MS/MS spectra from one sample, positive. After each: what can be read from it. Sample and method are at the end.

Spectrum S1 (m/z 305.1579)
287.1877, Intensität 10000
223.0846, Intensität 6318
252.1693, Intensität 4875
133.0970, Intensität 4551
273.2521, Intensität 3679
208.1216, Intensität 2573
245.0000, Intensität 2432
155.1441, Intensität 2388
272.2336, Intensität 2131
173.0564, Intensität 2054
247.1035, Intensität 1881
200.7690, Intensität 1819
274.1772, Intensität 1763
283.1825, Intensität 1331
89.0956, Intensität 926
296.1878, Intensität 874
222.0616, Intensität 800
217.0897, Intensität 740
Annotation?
Composition C12H26NaO7+; not identified further. Another ion of the same compound would help confirm this. Some main peaks are unassigned, so the spectrum may be mixed. It comes off at 148 s.

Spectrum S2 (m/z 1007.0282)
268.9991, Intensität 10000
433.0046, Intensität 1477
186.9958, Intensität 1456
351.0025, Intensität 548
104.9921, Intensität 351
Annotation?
Reads as salt cluster ion (C24H36O24Na13+). It comes off at 162 s.

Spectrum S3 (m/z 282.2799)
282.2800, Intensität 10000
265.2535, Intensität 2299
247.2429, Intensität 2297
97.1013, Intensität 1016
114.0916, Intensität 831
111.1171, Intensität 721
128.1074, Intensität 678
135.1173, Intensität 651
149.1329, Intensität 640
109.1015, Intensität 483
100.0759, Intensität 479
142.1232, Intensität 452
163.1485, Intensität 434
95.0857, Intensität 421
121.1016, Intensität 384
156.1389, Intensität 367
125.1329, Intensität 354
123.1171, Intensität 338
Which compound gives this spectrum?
Tentatively the lipid FA 18:1 amide (C18H35NO, [M+H]+). It comes off at 119 s.
Peak assignments: 95.0857 = C7H11+; 97.1013 = C7H13+; 100.0759 = C5H10NO+; 109.1015 = C8H13+; 111.1171 = C8H15+; 114.0916 = C6H12NO+; 121.1016 = C9H13+; 123.1171 = C9H15+; 125.1329 = C9H17+; 128.1074 = C7H14NO+; 135.1173 = C10H15+; 142.1232 = C8H16NO+; 149.1329 = C11H17+; 156.1389 = C9H18NO+; 247.2429 = C18H31+ (H2O + NH3 lost); 265.2535 = C18H33O+ (NH3 lost); 282.2800 = C18H36NO+ precursor

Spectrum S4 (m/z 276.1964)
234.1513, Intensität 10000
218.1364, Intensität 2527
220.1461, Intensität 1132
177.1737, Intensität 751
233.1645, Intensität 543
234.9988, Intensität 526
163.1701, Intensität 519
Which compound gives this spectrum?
Tentative composition C17H26NO2+. Some main peaks are unassigned, so the spectrum may be mixed. It comes off at 114 s.

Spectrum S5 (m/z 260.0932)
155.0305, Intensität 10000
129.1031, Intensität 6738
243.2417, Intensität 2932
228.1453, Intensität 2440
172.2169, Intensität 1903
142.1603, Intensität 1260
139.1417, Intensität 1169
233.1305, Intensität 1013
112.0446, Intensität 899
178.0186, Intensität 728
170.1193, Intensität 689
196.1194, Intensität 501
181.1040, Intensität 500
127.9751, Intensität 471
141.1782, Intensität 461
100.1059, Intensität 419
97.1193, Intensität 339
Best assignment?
Tentative composition C9H19NNaO4S+. This scan alone may not settle the call. Some main peaks are unassigned, so the spectrum may be mixed. It comes off at 163 s.

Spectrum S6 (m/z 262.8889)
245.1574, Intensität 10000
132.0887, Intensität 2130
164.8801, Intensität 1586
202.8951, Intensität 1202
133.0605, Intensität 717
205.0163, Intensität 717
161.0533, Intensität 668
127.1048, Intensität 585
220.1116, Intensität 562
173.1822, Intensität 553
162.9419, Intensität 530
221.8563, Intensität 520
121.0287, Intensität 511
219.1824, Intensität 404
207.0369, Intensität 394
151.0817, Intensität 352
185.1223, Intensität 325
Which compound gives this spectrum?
Likely inorganic or metal-containing ion. This scan alone may not settle the call. It comes off at 104 s.

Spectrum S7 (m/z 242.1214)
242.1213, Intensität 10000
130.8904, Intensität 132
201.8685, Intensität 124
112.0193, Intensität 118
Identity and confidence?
Tentative composition C12H20NO2S+. This scan alone may not settle the call. It comes off at 102 s.

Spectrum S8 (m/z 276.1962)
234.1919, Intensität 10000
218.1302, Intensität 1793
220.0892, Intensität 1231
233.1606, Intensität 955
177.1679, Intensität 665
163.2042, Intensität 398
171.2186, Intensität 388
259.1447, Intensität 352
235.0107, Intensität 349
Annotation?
Tentative composition C17H26NO2+. This scan alone may not settle the call. Some main peaks are unassigned, so the spectrum may be mixed. It comes off at 103 s.

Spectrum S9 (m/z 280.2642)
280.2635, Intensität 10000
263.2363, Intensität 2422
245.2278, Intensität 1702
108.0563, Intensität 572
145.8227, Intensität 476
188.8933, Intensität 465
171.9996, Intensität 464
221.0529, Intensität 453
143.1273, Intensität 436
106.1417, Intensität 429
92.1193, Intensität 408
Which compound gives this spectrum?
Composition C18H34NO+; not identified further. It comes off at 117 s.

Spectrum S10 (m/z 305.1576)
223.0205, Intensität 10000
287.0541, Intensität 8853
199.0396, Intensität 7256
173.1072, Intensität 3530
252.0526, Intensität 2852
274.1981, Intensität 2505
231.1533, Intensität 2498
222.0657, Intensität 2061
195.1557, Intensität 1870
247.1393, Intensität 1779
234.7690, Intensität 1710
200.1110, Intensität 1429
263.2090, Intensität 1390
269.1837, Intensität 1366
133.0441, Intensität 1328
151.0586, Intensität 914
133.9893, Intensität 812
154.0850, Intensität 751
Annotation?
Composition C12H26NaO7+; not identified further. Another ion of the same compound would help confirm this. Some main peaks are unassigned, so the spectrum may be mixed. It comes off at 157 s.

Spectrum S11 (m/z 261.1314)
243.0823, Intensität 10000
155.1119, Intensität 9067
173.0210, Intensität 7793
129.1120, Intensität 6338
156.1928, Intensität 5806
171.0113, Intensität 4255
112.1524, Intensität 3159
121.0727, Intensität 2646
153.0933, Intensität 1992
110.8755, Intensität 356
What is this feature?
Tentative composition C10H22NaO6+. This scan alone may not settle the call. Some main peaks are unassigned, so the spectrum may be mixed. It comes off at 159 s.

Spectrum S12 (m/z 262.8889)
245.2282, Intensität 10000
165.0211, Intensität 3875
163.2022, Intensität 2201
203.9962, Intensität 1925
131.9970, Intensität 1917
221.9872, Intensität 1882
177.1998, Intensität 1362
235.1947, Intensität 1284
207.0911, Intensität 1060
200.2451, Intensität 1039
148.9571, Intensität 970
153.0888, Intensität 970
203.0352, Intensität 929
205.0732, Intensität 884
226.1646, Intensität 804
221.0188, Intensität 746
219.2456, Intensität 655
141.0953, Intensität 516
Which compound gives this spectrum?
Likely inorganic or metal-containing ion. This scan alone may not settle the call. It comes off at 115 s.

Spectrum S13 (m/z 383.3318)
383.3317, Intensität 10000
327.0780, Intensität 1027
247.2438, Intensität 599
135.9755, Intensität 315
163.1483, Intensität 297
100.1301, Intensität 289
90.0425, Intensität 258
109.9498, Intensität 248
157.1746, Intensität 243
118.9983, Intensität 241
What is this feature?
Tentative composition C27H43O+. This scan alone may not settle the call. It comes off at 115 s.

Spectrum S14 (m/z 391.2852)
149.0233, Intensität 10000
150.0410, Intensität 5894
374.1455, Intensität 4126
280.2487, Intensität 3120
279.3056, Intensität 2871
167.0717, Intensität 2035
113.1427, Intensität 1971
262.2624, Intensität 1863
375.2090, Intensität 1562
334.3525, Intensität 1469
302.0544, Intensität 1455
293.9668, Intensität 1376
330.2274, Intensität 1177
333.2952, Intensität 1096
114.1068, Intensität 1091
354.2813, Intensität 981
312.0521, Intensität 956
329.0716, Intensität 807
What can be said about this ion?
Tentative composition C24H39O4+. Some main peaks are unassigned, so the spectrum may be mixed. It comes off at 126 s.

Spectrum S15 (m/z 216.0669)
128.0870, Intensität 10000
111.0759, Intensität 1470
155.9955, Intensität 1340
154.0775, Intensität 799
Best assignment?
[M+H]+ of C9H10FNO4; best candidate, uncertain: 6-fluoro-dopa, NC(Cc1cc(O)c(O)cc1F)C(=O)O. It comes off at 160 s.
Peak assignments: 128.0870 = C7H11FN+ (C2O4 lost)
Ranked candidates for C9H10FNO4 [M+H]+: 6-fluoro-dopa, NC(Cc1cc(O)c(O)cc1F)C(=O)O (0.60); other (0.40)

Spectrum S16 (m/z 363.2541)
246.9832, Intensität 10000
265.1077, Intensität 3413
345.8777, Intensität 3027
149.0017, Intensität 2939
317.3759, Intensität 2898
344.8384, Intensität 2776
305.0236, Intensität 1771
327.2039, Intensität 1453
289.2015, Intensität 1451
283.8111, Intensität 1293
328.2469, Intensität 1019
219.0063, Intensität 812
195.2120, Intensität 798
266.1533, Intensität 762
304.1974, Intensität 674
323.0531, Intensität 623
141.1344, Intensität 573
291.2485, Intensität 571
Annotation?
Composition C22H35O4+; not identified further. This scan alone may not settle the call. Some main peaks are unassigned, so the spectrum may be mixed. It comes off at 107 s.

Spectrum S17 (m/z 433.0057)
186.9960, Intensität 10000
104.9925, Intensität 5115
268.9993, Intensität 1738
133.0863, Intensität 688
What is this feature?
Reads as salt cluster ion (C10H15O10Na6+). It comes off at 149 s.

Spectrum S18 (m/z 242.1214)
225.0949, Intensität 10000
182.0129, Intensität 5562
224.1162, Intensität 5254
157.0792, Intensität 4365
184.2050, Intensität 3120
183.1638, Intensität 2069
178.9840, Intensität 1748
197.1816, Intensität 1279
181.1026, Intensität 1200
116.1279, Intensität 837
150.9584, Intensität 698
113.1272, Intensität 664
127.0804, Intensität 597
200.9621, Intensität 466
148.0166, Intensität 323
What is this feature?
Tentative composition C12H20NO2S+. Some main peaks are unassigned, so the spectrum may be mixed. It comes off at 102 s.

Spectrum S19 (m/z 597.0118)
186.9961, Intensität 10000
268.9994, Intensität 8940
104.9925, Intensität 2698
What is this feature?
Reads as salt cluster ion (C14H21O14Na8+). It comes off at 164 s.

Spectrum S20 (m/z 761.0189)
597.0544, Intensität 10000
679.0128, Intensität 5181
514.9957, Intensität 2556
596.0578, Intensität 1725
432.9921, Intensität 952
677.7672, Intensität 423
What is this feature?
Reads as salt cluster ion (C18H27O18Na10+). This scan alone may not settle the call. It comes off at 166 s.

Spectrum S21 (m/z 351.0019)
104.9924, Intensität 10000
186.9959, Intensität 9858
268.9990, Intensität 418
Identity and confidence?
Reads as salt cluster ion (C8H12O8Na5+). It comes off at 164 s.

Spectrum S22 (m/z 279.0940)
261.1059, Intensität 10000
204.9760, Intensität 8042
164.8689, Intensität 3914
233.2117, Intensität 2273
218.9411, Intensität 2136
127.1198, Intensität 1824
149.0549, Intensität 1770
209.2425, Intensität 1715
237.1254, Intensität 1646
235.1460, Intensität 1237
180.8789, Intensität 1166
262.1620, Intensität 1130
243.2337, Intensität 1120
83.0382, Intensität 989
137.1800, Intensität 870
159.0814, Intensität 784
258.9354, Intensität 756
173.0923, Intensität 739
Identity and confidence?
By mass alone: 173.0923 C7H13N2O3+. No confident formula. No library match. It comes off at 118 s.

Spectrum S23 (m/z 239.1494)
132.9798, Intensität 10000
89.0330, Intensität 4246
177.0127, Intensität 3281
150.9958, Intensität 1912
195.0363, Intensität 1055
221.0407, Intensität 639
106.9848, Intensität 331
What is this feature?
Composition C10H23O6+; not identified further. This scan alone may not settle the call. Some main peaks are unassigned, so the spectrum may be mixed. It comes off at 146 s.

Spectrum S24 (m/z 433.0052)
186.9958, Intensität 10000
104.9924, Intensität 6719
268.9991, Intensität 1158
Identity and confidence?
Reads as salt cluster ion (C10H15O10Na6+). It comes off at 167 s.

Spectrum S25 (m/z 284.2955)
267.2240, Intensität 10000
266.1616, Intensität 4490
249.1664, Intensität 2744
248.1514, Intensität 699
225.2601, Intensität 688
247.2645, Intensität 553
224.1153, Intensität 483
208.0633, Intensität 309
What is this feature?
Tentative composition C18H38NO+. Some main peaks are unassigned, so the spectrum may be mixed. It comes off at 99 s.

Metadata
Sample origin: Homo sapiens
Acquired on: LTQ Orbitrap Velos
Study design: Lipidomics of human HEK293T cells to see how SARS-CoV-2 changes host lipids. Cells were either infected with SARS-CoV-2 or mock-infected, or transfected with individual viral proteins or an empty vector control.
Treatment: mock infection
Material: cells
Strain: HEK293T-ACE2
Study: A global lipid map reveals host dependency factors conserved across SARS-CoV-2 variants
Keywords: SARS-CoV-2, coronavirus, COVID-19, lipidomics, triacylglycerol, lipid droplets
